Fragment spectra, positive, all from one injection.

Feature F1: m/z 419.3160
85.1008 = 223 "C6H13+", 127.1760 = 54, 149.0230 = 999 "C8H5O3+", 173.5095 = 587, 345.0212 = 50
What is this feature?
[M+H]+ of C26H42O4; a weak lead is Diisononyl phthalate, CC(C)CCCCCCOC(=O)c1ccccc1C(=O)OCCCCCCC(C)C or something close to it. Observed at 924 s.
Ranked candidates for C26H42O4 [M+H]+: Diisononyl phthalate, CC(C)CCCCCCOC(=O)c1ccccc1C(=O)OCCCCCCC(C)C 34%; Dinonyl phthalate, CCCCCCCCCOC(=O)c1ccccc1C(=O)OCCCCCCCCC 4%; 2-(5,6-dibutyldecan-5-yloxycarbonyl)benzoic acid, CCCCC(CCCC)C(CCCC)(CCCC)OC(=O)c1ccccc1C(=O)O 3%; something else 59%

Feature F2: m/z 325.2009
81.0697 = 46 "C6H9+", 95.0851 = 46 "C7H11+", 109.1005 = 48 "C8H13+", 111.0445 = 38, 119.0851 = 40 "C9H11+", 147.9192 = 33, 153.0544 = 133 "C8H9O3+", 163.1115 = 48 "C11H15O+", 181.0489 = 53 "C9H9O4+", 191.1058 = 64 "C12H15O2+", 203.1797 = 45 "C15H23+", 209.0961 = 67 "C15H13O+", 209.1169 = 999 "C12H17O3+", 237.1116 = 152 "C13H17O4+ (loss of C5H12O)"
What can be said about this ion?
Ion C18H29O5+, likely [M+H]+ of C18H28O5; structure open. Observed at 928 s.

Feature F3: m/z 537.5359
80.0940 = 31, 104.0836 = 30, 167.0635 = 33, 174.9249 = 32, 246.7305 = 37, 281.2948 = 135 "C18H37N2+", 282.2790 = 999 "C18H36NO+", 299.3043 = 76 "C18H39N2O+", 398.8556 = 35
What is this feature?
[M+H]+ of C34H68N2O2; probably N-[2-(hexadecanoylamino)ethyl]hexadecanamide, CCCCCCCCCCCCCCCC(=O)NCCNC(=O)CCCCCCCCCCCCCCC or a near isomer. Likely class: Fatty Acyls. Observed at 935 s.
Ranked candidates for C34H68N2O2 [M+H]+: N-[2-(hexadecanoylamino)ethyl]hexadecanamide, CCCCCCCCCCCCCCCC(=O)NCCNC(=O)CCCCCCCCCCCCCCC 72%; 2-hexyl-N-[2-(2-hexyldecanoylamino)ethyl]decanamide, CCCCCCCCC(CCCCCC)C(=O)NCCNC(=O)C(CCCCCC)CCCCCCCC 4%; something else 24%

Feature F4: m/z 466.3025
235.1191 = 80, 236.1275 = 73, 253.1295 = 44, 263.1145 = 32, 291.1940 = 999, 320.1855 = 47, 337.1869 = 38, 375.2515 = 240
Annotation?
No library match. No formula scored well. Observed at 937 s.

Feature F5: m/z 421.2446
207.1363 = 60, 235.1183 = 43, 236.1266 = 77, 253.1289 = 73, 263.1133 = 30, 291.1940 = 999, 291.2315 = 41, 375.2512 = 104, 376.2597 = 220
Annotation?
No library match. Ranked ion formulas (unconfirmed): C21H33N4O5+ 0.26. Observed at 938 s.

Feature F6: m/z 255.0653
157.0633 = 23 "C11H9O+ (loss of C4H2O3)", 210.9749 = 18, 213.0532 = 22 "C13H9O3+ (loss of C2H2O)", 255.0652 = 999 "C15H11O4+ precursor"
Best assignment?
Ion formula probably C15H11O4+. Observed at 939 s.
Ranked candidates for C15H10O4 [M+H]+: CC(=O)Oc1cccc2c1C1=C3C=C(C3)C(=O)C1O2 30%; something else 70%

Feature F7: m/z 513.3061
81.0699 = 832 "C6H9+", 85.0284 = 407 "C4H5O2+", 95.0856 = 999 "C7H11+", 109.1013 = 790 "C8H13+", 113.0234 = 387 "C5H5O3+", 121.1013 = 430 "C9H13+", 123.1170 = 453 "C9H15+", 133.1014 = 385 "C10H13+", 141.0185 = 823 "C6H5O4+", 147.1173 = 402 "C11H15+", 161.1330 = 383 "C12H17+", 245.2275 = 505, 263.2383 = 718, 337.2754 = 804
Which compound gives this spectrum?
[M+H-H2O]+ of C27H46O10; a weak lead is CCCCCCCCC=CCCCCCCCC(=O)OCC(O)COC(=O)CC(O)(CC(=O)O)C(=O)O or something close to it. Observed at 940 s.

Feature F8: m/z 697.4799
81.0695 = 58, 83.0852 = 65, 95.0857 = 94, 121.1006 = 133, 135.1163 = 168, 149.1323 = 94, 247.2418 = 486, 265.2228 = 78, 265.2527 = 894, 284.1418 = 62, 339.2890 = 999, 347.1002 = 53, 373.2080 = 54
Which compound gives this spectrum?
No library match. No formula scored well. Fragments with one fitting formula: 149.1323 C11H17+, 135.1163 C10H15+, 121.1006 C9H13+, 95.0857 C7H11+, 83.0852 C6H11+, 81.0695 C6H9+. Observed at 940 s.

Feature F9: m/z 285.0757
168.0070 = 50, 171.7928 = 55, 186.9756 = 45, 210.8832 = 82, 228.8945 = 107, 233.8986 = 62, 238.8793 = 61, 242.0579 = 134, 267.0652 = 422 "C16H11O4+ (loss of H2O)", 270.0522 = 237 "C15H10O5+•", 285.0756 = 999 "C16H13O5+ precursor"
Which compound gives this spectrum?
Ion C16H13O5+, likely [M+H]+ of C16H12O5; structure open. This scan alone may not settle the call. Observed at 941 s.

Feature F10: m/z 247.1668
94.8840 = 53, 95.0849 = 59 "C7H11+", 107.0604 = 55 "C6H7N2+", 121.1006 = 81, 124.0865 = 999 "C6H10N3+", 148.0867 = 146 "C8H10N3+ (loss of C4H9N3)", 165.8413 = 47, 234.8290 = 47
What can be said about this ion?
Ion formula probably C12H19N6+. Observed at 942 s.

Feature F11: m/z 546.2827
81.0695 = 194 "C6H9+", 91.0538 = 194 "C7H7+", 93.0694 = 206 "C7H9+", 95.0852 = 182 "C7H11+", 104.1063 = 211 "C5H14NO+", 119.0850 = 337 "C9H11+", 121.1005 = 168 "C9H13+", 129.0542 = 229 "C6H9O3+", 131.0853 = 172 "C10H11+", 133.1005 = 250 "C10H13+", 171.1165 = 156 "C13H15+", 184.0730 = 999 "C5H15NO4P+", 203.1792 = 239 "C15H23+", 361.2737 = 311 "C23H37O3+"
What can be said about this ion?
Likely the lipid LPS 20:4 (C26H44NO9P, [M+H]+). This scan alone may not settle the call. Observed at 949 s.

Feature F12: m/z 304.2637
81.0694 = 194 "C6H9+", 85.0518 = 74, 93.0694 = 72 "C7H9+", 95.0851 = 125 "C7H11+", 98.0595 = 276 "C5H8NO+", 107.0854 = 50 "C8H11+", 109.1006 = 66 "C8H13+", 112.0754 = 46 "C6H10NO+", 196.1683 = 41 "C12H22NO+", 208.1696 = 72 "C13H22NO+ (loss of C7H12)", 222.1844 = 67 "C14H24NO+ (loss of C6H10)", 236.2023 = 39, 258.1860 = 36, 304.2635 = 999 "C20H34NO+ precursor"
Annotation?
Tentatively the lipid FA 16:3 amide of pyrrolidine (C20H33NO, [M+H]+). Observed at 950 s.

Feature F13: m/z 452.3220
89.0593 = 489 "C4H9O2+", 101.0955 = 68 "C6H13O+", 107.0698 = 144 "C4H11O3+", 111.0437 = 161 "C6H7O2+", 145.1219 = 320 "C8H17O2+", 155.0699 = 999 "C8H11O3+", 157.0854 = 188 "C8H13O3+", 163.1324 = 416 "C8H19O3+", 173.0804 = 205 "C8H13O4+", 217.1064 = 185 "C10H17O5+", 261.1330 = 93, 288.1316 = 36, 317.1951 = 113, 407.8634 = 44
Identity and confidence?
Tentatively Bis[2-(2-butoxyethoxy)ethyl] hexandioate, CCCCOCCOCCOC(=O)CCCCC(=O)OCCOCCOCCCC (C22H42O8, [M+NH4]+). Observed at 950 s.
Ranked candidates for C22H42O8 [M+NH4]+: Bis[2-(2-butoxyethoxy)ethyl] hexandioate, CCCCOCCOCCOC(=O)CCCCC(=O)OCCOCCOCCCC 66%; bis[2-[2-(2-methylpropoxy)ethoxy]ethyl] hexanedioate, CC(C)COCCOCCOC(=O)CCCCC(=O)OCCOCCOCC(C)C 7%; bis[2-(2-butoxyethoxy)ethyl] 2-propylpropanedioate, CCCCOCCOCCOC(=O)C(CCC)C(=O)OCCOCCOCCCC 4%; something else 23%

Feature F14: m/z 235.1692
123.0438 = 89 "C7H7O2+", 179.1066 = 999 "C11H15O2+ (*c1cc(C=O)cc(C(C)(C)C)c1O)", 219.1376 = 37, 235.1693 = 750 "C15H23O2+ precursor"
Best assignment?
Likely 3,5-Ditert-butyl-4-hydroxybenzaldehyde, CC(C)(C)c1cc(C=O)cc(C(C)(C)C)c1O (C15H22O2, [M+H]+). Observed at 951 s.
Ranked candidates for C15H22O2 [M+H]+: 3,5-Ditert-butyl-4-hydroxybenzaldehyde, CC(C)(C)c1cc(C=O)cc(C(C)(C)C)c1O 90%; 3,5-Di-tert-butylsalicylaldehyde, CC(C)(C)c1cc(C=O)c(O)c(C(C)(C)C)c1 5%; something else 5%

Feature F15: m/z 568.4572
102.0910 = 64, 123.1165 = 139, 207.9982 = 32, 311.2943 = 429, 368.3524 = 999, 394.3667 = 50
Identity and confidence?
Ion formula C33H62NO6+; adduct and structure open. Observed at 952 s.

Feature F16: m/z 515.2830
123.1163 = 132 "C9H15+", 156.8207 = 35, 318.1283 = 45, 339.2504 = 170 "C18H36NaO4+", 381.2631 = 88 "C22H37O5+", 402.6526 = 43, 442.3671 = 177, 515.2828 = 999 "C24H44NaO10+ precursor"
What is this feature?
Ion formula probably C24H44NaO10+. Observed at 953 s.

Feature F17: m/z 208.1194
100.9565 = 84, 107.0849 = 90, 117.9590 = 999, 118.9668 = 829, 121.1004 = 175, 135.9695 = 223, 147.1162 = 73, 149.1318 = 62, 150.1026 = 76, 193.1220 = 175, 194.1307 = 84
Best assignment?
Likely inorganic or metal-containing ion. Observed at 955 s.

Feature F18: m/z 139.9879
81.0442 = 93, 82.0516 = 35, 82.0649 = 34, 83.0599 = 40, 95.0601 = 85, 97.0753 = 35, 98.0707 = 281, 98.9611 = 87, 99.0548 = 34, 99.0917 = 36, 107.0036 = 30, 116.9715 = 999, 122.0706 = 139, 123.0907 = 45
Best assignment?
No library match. No formula scored well. Observed at 956 s.

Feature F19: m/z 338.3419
81.0695 = 490 "C6H9+", 83.0851 = 999 "C6H11+", 95.0851 = 692 "C7H11+", 97.0643 = 338 "C6H9O+", 97.1007 = 977 "C7H13+", 100.0751 = 353 "C5H10NO+", 107.0851 = 519 "C8H11+", 109.1006 = 419 "C8H13+", 111.0800 = 369 "C7H11O+", 111.1162 = 450 "C8H15+", 114.0909 = 341 "C6H12NO+", 121.1007 = 615 "C9H13+", 135.1163 = 519 "C10H15+", 149.1321 = 369 "C11H17+"
Identity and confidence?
Ion C22H44NO+, likely [M+H]+ of C22H43NO; structure open. Likely class: Fatty Acyls. Observed at 957 s.

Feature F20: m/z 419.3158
85.1006 = 134 "C6H13+", 149.0228 = 999 "C8H5O3+", 173.5116 = 205
Annotation?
[M+H]+ of C26H42O4; probably Diisononyl phthalate, CC(C)CCCCCCOC(=O)c1ccccc1C(=O)OCCCCCCC(C)C or a near isomer. Likely class: Benzene and substituted derivatives. This scan alone may not settle the call. Observed at 962 s.
Ranked candidates for C26H42O4 [M+H]+: Diisononyl phthalate, CC(C)CCCCCCOC(=O)c1ccccc1C(=O)OCCCCCCC(C)C 43%; Dinonyl phthalate, CCCCCCCCCOC(=O)c1ccccc1C(=O)OCCCCCCCCC 7%; Octyl decyl phthalate, CCCCCCCCCCOC(=O)c1ccccc1C(=O)OCCCCCCCC 5%; something else 45%

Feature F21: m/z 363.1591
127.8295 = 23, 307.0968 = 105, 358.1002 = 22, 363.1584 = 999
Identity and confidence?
Ion formula probably C23H23O4+. Observed at 963 s.

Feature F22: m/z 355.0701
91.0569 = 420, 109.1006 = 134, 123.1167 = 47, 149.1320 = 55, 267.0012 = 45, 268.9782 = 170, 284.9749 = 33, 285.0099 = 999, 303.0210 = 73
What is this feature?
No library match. No formula scored well. Fragments with one fitting formula: 149.1320 C11H17+, 109.1006 C8H13+. Observed at 963 s.

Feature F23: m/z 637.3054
83.0489 = 37, 147.1167 = 128 "C11H15+", 239.0467 = 140 "C11H12O4P+", 295.1092 = 61 "C15H20O4P+", 337.0237 = 999 "C11H15O8P2+", 393.0861 = 773 "C15H23O8P2+", 413.0545 = 52 "C17H19O8P2+", 469.1170 = 358 "C21H27O8P2+", 525.1794 = 894 "C25H35O8P2+", 581.2418 = 627 "C29H43O8P2+ (loss of C4H8)"
Annotation?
Tentatively CC(C)(C)c1ccc(OP2(=O)OCC3(CO2)COP(=O)(Oc2ccc(C(C)(C)C)cc2C(C)(C)C)OC3)c(C(C)(C)C)c1 (C33H50O8P2, [M+H]+). Likely class: Organic phosphoric acids and derivatives. Observed at 965 s.
Ranked candidates for C33H50O8P2 [M+H]+: CC(C)(C)c1ccc(OP2(=O)OCC3(CO2)COP(=O)(Oc2ccc(C(C)(C)C)cc2C(C)(C)C)OC3)c(C(C)(C)C)c1 65%; something else 35%

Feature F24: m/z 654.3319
147.1164 = 33, 239.0464 = 48 "C11H12O4P+", 337.0234 = 278 "C11H15O8P2+", 393.0860 = 355 "C15H23O8P2+", 469.1170 = 158 "C21H27O8P2+", 525.1795 = 705 "C25H35O8P2+", 581.2418 = 999 "C29H43O8P2+ (loss of C4H11N)", 637.3044 = 57 "C33H51O8P2+ (loss of NH3)"
Which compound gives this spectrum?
Likely CC(C)(C)c1ccc(OP2(=O)OCC3(CO2)COP(=O)(Oc2ccc(C(C)(C)C)cc2C(C)(C)C)OC3)c(C(C)(C)C)c1 (C33H50O8P2, [M+NH4]+). Likely class: Organic phosphoric acids and derivatives. Observed at 966 s.
Ranked candidates for C33H50O8P2 [M+NH4]+: CC(C)(C)c1ccc(OP2(=O)OCC3(CO2)COP(=O)(Oc2ccc(C(C)(C)C)cc2C(C)(C)C)OC3)c(C(C)(C)C)c1 72%; something else 28%

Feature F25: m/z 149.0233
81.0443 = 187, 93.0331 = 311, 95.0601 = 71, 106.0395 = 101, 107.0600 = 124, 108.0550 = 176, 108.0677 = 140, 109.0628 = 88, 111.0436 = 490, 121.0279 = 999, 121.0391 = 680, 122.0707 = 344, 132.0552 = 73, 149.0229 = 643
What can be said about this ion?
Ion formula C8H5O3+; adduct and structure open. May be an in-source fragment. Observed at 967 s.

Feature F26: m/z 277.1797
82.5509 = 54, 87.3379 = 58, 108.4475 = 59, 113.4014 = 59, 173.5059 = 333, 179.1062 = 209 "C11H15O2+ (loss of C6H10O)", 198.2655 = 60, 219.1380 = 102 "C14H19O2+ (loss of C3H6O)", 235.1690 = 999 "C15H23O2+ (loss of C2H2O)"
What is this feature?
Ion C17H25O3+, likely [M+H]+ of C17H24O3; structure open. Observed at 968 s.
Ranked candidates for C17H24O3 [M+H]+: (3,6-ditert-butyl-2-formylphenyl) acetate, CC(=O)Oc1c(C(C)(C)C)ccc(C(C)(C)C)c1C=O 9%; (2,6-ditert-butyl-4-formylphenyl) acetate, CC(=O)Oc1c(C(C)(C)C)cc(C=O)cc1C(C)(C)C 4%; CC(=O)OC=C1C=C(C(C)(C)C)C(=O)C(C(C)(C)C)=C1 3%; something else 84%

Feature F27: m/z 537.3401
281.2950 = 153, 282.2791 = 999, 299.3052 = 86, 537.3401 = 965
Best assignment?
Ion formula C28H50NaO8+; adduct and structure open. Another ion of the same compound would help confirm this. Some main peaks are unassigned, so the spectrum may be mixed. Observed at 968 s.

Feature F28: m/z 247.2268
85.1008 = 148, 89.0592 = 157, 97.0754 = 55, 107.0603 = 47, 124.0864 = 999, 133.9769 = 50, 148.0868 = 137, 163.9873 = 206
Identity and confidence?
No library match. No formula scored well. Fragments with one fitting formula: 89.0592 C4H9O2+, 85.1008 C6H13+. Observed at 973 s.

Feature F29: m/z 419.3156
85.1006 = 145 "C6H13+", 149.0227 = 999 "C8H5O3+", 173.4995 = 125, 173.5183 = 142
Best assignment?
Ion C26H43O4+, likely [M+H]+ of C26H42O4; structure open. Observed at 976 s.
Ranked candidates for C26H42O4 [M+H]+: Diisononyl phthalate, CC(C)CCCCCCOC(=O)c1ccccc1C(=O)OCCCCCCC(C)C 30%; 2-(5,6-dibutyldecan-5-yloxycarbonyl)benzoic acid, CCCCC(CCCC)C(CCCC)(CCCC)OC(=O)c1ccccc1C(=O)O 4%; something else 66%

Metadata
Sample origin: Sorghum bicolor
Mass spectrometer: Orbitrap Fusion
Study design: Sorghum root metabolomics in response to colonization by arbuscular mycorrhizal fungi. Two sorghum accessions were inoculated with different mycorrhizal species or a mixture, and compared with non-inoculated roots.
Material: root
Method: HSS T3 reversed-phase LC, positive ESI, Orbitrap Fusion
Strain: accession PI56
Study: Sorghum Root Metabolomics
